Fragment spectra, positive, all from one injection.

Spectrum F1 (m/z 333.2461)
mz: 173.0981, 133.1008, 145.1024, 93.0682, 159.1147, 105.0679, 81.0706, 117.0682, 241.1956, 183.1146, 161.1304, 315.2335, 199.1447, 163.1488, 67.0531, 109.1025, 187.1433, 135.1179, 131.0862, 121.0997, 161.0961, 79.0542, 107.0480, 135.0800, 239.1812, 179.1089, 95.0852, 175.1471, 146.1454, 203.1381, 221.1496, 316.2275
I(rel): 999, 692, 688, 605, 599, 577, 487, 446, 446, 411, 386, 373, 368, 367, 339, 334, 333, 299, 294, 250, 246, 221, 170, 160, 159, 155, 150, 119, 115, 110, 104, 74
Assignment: Precursor loses H2O to 315.2335. Small ions: 133.1008 C10H13+, 131.0862 C10H11+, 95.0852 C7H11+, 81.0706 C6H9+, 79.0542 C6H7+. tR 208 s.

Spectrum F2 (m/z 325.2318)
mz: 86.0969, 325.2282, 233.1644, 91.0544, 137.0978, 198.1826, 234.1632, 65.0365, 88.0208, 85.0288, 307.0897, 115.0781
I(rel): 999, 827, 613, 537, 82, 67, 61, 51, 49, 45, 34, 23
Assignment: [M]+ of C21H29N2O, probably Denatonium, CC[N+](CC)(CC(=O)Nc1c(C)cccc1C)Cc1ccccc1. Class: Carboxylic acids and derivatives. tR 66 s.
Fragment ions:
- m/z 86.0969 C5H12N+
- m/z 91.0544 C7H7+ benzyl/tropylium
- m/z 233.1644 C14H21N2O+ (loss of C7H8)
- m/z 325.2282 C21H29N2O+ (precursor)
Structure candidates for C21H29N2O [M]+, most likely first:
- Denatonium, CC[N+](CC)(CC(=O)Nc1c(C)cccc1C)Cc1ccccc1 (89%)
- none of these (11%)

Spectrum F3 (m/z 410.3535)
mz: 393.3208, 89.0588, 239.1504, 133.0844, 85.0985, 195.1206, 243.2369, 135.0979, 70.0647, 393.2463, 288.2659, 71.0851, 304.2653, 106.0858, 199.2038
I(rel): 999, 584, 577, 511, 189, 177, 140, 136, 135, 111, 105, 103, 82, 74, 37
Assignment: Ion formula probably C21H48NO6+. A better scan would help confirm this. tR 203 s.
Fragment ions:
- m/z 71.0851 C5H11+
- m/z 393.3208 C21H45O6+ (loss of NH3)
Structure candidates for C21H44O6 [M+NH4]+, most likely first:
- 2-[2-[2-[2-(2-undecoxyethoxy)ethoxy]ethoxy]ethoxy]ethanol, CCCCCCCCCCCOCCOCCOCCOCCOCCO (35%)
- CC(C)CCCCCCCCOCCOCCOCCOCCOCCO (4%)
- CCCCCCCC(C)CCOCCOCCOCCOCCOCCO (3%)
- CCC(C)CCCCCCCOCCOCCOCCOCCOCCO (3%)
- none of these (55%)

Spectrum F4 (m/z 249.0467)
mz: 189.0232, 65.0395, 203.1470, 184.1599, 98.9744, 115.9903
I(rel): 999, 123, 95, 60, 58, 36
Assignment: Precursor loses C2H4O2 to 189.0232. tR 103 s.

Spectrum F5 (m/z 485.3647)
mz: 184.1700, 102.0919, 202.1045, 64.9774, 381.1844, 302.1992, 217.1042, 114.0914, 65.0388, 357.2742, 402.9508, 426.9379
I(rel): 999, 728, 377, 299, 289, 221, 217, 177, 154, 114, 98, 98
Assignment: [M+H]+ of C26H48N2O6; best candidate, uncertain: CC1(C)CC(OC(=O)CCC(=O)OC2CC(C)(C)N(CCO)C(C)(C)C2)CC(C)(C)N1CCO. A better scan would help confirm this. tR 52 s.
Fragment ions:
- m/z 65.0388 C5H5+
- m/z 102.0919 C5H12NO+
- m/z 114.0914 C6H12NO+
- m/z 184.1700 C11H22NO+
- m/z 357.2742 C19H37N2O4+ (loss of C7H12O2)
Structure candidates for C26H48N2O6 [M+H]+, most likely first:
- CC1(C)CC(OC(=O)CCC(=O)OC2CC(C)(C)N(CCO)C(C)(C)C2)CC(C)(C)N1CCO (52%)
- CCON1C(C)(C)CC(OC(=O)CCC(=O)OC2CC(C)(C)N(OCC)C(C)(C)C2)CC1(C)C (4%)
- none of these (44%)

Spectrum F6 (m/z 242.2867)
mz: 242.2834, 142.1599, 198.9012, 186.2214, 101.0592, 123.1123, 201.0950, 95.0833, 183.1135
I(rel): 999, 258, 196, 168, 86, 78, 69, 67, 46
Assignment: [M]+ of C16H36N; best candidate, uncertain: Tetrabutylammonium, CCCC[N+](CCCC)(CCCC)CCCC. tR 88 s.

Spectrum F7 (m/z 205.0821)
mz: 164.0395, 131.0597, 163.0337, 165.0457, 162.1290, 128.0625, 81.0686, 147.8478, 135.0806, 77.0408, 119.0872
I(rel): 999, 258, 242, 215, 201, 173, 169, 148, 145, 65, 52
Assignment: Ion C11H13N2S+, likely [M+H]+ of C11H12N2S; structure open. A better scan would help confirm this. tR 105 s.
Fragment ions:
- m/z 77.0408 C3H9S+ (loss of C8H4N2)
- m/z 128.0625 C10H8+•
- m/z 131.0597 C8H7N2+ (loss of C3H6S)
- m/z 164.0395 C8H8N2S+•
Structure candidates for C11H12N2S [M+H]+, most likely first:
- 6-methyl-2-prop-2-enylsulfanyl-1H-benzimidazole, C=CCSc1nc2ccc(C)cc2[nH]1 (17%)
- none of these (83%)

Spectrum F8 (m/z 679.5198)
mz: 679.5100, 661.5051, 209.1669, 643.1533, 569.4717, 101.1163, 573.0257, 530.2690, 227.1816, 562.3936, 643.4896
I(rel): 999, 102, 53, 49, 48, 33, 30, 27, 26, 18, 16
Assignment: Ion formula probably C40H71O8+. tR 98 s.

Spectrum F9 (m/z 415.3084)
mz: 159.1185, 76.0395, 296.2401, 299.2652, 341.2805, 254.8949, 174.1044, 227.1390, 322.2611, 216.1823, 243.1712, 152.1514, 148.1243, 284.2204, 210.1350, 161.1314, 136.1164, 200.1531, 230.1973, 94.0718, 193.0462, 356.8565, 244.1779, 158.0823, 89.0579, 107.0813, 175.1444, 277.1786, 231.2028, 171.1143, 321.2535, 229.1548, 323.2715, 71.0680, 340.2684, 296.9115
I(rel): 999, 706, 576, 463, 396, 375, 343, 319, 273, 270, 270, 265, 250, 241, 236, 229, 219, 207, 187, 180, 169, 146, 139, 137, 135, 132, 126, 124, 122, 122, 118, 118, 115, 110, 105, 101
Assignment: Small ions: 107.0813 C3H11N2O2+, 76.0395 C2H6NO2+. tR 92 s.

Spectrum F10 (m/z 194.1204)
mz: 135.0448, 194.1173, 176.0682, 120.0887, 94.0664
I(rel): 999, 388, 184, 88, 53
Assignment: Ion formula probably C11H16NO2+. A better scan would help confirm this. tR 89 s.
Fragment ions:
- m/z 135.0448 C8H7O2+ (loss of C3H9N)
- m/z 194.1173 C11H16NO2+ (precursor)

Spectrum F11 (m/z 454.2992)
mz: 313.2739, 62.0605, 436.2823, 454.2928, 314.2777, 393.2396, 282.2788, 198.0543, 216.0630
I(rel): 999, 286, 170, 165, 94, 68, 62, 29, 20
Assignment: A weak lead: LPE 16:0, C21H44NO7P, [M+H]+. tR 219 s.
Fragment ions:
- m/z 62.0605 C2H8NO+
- m/z 282.2788 C18H36NO+ (loss of C3H9O6P)
- m/z 313.2739 C19H37O3+ (loss of C2H8NO4P)
- m/z 393.2396 C19H38O6P+ (loss of C2H7NO)
- m/z 436.2823 C21H43NO6P+ (loss of H2O)
- m/z 454.2928 C21H45NO7P+ (precursor)

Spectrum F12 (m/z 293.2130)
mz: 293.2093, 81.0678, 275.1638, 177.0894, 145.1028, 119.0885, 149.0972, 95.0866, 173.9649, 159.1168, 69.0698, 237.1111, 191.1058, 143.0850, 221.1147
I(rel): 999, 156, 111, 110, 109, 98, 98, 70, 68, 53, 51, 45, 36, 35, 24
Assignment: Ion formula probably C18H29O3+. The call may need more than this one scan. tR 175 s.

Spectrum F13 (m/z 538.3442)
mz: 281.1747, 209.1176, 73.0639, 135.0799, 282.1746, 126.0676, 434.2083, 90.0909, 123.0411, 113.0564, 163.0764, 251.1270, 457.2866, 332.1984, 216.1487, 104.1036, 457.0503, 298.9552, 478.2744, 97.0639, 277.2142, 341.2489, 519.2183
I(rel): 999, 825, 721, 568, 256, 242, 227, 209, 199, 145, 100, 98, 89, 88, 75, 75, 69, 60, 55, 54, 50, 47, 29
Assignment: Ion formula C29H48NO8+; adduct and structure open. Class: Benzene and substituted derivatives. A better scan would help confirm this. tR 157 s.
Fragment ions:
- m/z 73.0639 C4H9O+
- m/z 97.0639 C6H9O+
- m/z 135.0799 C9H11O+
- m/z 209.1176 C12H17O3+
- m/z 251.1270 C14H19O4+
- m/z 277.2142 C18H29O2+
- m/z 281.1747 C16H25O4+
- m/z 341.2489 C23H33O2+ (loss of C6H15NO6)

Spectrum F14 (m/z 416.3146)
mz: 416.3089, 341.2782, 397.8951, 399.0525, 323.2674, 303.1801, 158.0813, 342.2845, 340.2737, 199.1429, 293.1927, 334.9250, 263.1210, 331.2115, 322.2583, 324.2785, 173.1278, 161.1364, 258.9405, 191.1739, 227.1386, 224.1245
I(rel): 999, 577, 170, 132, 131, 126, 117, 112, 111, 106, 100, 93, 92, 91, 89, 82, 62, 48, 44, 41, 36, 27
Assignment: Tentative formulas, best first: C21H42N3O5+, score 0.13. Precursor loses C2H5NO2 to 341.2782. Small ions: 158.0813 C7H12NO3+. tR 89 s.

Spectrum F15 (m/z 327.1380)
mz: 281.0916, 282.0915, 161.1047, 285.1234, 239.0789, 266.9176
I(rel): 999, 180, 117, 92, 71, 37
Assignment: Tentatively Ethyl 3-(4-acetamidobenzamido)benzoate, CCOC(=O)c1cccc(NC(=O)c2ccc(NC(C)=O)cc2)c1 or a related isomer (C18H18N2O4, [M+H]+). Class: Benzene and substituted derivatives. tR 90 s.
Fragment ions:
- m/z 281.0916 C16H13N2O3+ (loss of C2H6O)
- m/z 285.1234 C16H17N2O3+ (loss of C2H2O)
Structure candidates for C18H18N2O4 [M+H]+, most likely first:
- Ethyl 3-(4-acetamidobenzamido)benzoate, CCOC(=O)c1cccc(NC(=O)c2ccc(NC(C)=O)cc2)c1 (11%)
- ethyl 3-[(3-acetamidobenzoyl)amino]benzoate, CCOC(=O)c1cccc(NC(=O)c2cccc(NC(C)=O)c2)c1 (10%)
- ethyl 4-[(3-acetamidobenzoyl)amino]benzoate, CCOC(=O)c1ccc(NC(=O)c2cccc(NC(C)=O)c2)cc1 (4%)
- none of these (75%)

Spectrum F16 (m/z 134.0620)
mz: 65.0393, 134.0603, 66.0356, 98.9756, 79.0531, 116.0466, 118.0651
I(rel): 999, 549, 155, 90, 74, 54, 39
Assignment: Ion C5H9FNO2+, likely [M+H]+ of C5H8FNO2; structure open. tR 73 s.
Fragment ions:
- m/z 66.0356 CH5FNO+ (loss of C4H4O)
- m/z 134.0603 C5H9FNO2+ (precursor)
Structure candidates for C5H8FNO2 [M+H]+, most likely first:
- fluciclovine, NC1(C(=O)O)CC(F)C1 (46%)
- none of these (54%)

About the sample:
MS platform: 6560 Q-TOF LC/MS
Study design: Untargeted LC-HRMS lipidomics platform applied to zebrafish liver tissue.
Run type: pooled QC
Study: Lipidomics of zebrafish liver tissues
